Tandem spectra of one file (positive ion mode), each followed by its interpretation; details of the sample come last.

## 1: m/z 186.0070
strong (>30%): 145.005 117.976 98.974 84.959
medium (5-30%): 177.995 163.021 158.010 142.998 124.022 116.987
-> Reads as calcium adduct ion (CaC6H7N2ONa+). This scan alone may not settle the call. tR 15.0 min.

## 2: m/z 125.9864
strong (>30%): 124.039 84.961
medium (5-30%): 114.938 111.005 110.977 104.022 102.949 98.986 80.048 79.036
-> Reads as inorganic or metal-containing ion. This scan alone may not settle the call. tR 15.0 min.

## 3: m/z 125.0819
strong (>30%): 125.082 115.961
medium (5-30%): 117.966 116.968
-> Ion formula probably C5H9N4+. This scan alone may not settle the call. tR 11.4 min.

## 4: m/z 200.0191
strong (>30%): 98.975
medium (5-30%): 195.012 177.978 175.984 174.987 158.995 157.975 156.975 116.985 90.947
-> Reads as inorganic or metal-containing ion. tR 15.0 min.

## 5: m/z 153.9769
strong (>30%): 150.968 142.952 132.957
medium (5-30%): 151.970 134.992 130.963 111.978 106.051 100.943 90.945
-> Reads as inorganic or metal-containing ion. tR 15.0 min.

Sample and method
Organism: Mus musculus
Mass spectrometer: maXis
Title: CalTech murine model autism study
